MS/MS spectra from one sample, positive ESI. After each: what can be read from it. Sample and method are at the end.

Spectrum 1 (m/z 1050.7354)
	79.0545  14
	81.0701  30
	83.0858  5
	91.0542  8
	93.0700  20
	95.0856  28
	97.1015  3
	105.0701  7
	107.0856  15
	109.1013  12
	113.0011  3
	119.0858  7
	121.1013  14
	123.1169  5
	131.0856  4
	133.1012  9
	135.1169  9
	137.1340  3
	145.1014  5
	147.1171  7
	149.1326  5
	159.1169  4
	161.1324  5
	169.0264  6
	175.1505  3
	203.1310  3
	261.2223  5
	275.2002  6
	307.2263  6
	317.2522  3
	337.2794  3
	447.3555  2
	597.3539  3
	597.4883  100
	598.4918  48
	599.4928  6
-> By mass alone: 135.1169 C10H15+, 121.1013 C9H13+, 109.1013 C8H13+, 107.0856 C8H11+, 95.0856 C7H11+, 93.0700 C7H9+, 81.0701 C6H9+, 79.0545 C6H7+. No confident formula. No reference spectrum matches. Elutes at 362 s.

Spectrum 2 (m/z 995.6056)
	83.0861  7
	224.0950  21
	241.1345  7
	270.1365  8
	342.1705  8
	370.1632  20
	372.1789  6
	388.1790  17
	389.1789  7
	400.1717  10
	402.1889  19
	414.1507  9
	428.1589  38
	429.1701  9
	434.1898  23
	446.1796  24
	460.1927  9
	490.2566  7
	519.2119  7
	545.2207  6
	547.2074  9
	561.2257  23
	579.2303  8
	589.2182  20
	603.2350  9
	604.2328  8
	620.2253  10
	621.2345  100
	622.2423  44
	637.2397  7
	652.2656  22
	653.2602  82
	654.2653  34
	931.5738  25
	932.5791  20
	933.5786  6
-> By mass alone: 83.0861 C6H11+. No confident formula. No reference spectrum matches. Elutes at 362 s.

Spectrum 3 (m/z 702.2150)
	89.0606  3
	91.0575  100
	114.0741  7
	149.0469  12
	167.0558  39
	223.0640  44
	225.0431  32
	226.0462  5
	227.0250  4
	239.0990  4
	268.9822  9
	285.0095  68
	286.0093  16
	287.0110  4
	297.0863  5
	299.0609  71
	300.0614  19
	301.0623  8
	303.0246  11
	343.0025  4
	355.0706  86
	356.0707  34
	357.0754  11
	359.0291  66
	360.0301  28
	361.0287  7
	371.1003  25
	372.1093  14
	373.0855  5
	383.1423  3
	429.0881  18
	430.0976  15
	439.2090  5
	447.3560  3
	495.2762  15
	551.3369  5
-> Reads as siloxane background ion. Estimated probability 0.95. Elutes at 365 s.

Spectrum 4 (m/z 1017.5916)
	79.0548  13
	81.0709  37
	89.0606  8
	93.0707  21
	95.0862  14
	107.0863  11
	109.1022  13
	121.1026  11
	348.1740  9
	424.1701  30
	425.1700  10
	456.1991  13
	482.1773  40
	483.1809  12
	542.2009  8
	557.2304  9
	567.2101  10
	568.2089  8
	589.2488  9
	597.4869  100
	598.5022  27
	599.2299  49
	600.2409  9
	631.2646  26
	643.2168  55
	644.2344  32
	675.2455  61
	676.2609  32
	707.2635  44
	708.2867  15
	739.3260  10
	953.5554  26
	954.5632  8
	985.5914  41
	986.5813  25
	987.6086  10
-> By mass alone: 109.1022 C8H13+, 107.0863 C8H11+, 95.0862 C7H11+, 93.0707 C7H9+, 89.0606 C4H9O2+, 81.0709 C6H9+, 79.0548 C6H7+. No confident formula. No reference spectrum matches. Elutes at 365 s.

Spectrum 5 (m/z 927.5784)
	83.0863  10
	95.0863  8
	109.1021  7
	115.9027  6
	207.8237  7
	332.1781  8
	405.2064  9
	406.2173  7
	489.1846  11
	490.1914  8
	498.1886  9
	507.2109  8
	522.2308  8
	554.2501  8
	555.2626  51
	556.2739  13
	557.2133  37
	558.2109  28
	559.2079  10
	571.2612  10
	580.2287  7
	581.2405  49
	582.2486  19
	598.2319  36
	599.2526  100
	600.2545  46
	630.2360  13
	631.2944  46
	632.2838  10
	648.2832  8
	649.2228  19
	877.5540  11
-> By mass alone: 109.1021 C8H13+, 95.0863 C7H11+, 83.0863 C6H11+. No confident formula. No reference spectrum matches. Elutes at 366 s.

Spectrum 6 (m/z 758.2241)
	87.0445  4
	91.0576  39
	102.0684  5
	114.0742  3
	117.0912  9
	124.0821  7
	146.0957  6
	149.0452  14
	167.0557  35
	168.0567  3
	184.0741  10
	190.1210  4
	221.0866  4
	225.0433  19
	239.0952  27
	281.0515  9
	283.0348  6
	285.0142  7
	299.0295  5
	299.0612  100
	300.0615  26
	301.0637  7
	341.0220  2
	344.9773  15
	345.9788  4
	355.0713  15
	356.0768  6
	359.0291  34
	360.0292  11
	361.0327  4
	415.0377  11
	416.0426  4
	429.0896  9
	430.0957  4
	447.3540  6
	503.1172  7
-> Reads as siloxane background ion. Estimated probability 0.95. Elutes at 368 s.

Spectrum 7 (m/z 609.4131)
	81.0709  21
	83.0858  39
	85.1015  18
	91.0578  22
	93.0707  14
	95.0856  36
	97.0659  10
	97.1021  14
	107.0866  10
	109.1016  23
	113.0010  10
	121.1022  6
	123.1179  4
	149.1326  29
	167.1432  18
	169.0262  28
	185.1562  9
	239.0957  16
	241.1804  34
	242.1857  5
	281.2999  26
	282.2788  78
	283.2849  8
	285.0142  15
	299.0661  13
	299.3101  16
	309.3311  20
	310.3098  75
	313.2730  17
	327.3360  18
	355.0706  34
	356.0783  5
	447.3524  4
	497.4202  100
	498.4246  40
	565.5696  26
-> By mass alone: 149.1326 C11H17+, 109.1016 C8H13+, 97.1021 C7H13+, 95.0856 C7H11+, 93.0707 C7H9+, 85.1015 C6H13+, 83.0858 C6H11+, 81.0709 C6H9+. No confident formula. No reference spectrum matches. Elutes at 375 s.

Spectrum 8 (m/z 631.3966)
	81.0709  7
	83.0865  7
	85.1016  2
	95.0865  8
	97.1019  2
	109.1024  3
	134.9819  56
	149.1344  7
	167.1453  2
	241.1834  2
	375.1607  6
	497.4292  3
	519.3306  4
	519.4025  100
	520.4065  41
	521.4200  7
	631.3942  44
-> Main product ions: 519.4025 C30H56NaO5+, 134.9819 CH5NaO4P+, 95.0865 C7H11+, 83.0865 C6H11+. Ion formula probably C31H61NaO9P+. Estimated probability 0.50. Elutes at 376 s.

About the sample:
Source: Zea mays with Bacillus subtilis
Mass spectrometer: Q-Exactive
Preparation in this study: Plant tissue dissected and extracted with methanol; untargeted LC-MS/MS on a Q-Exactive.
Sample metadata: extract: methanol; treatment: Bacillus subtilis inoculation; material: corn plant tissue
Data set: Corn-Bacillus Interaction V
Accession: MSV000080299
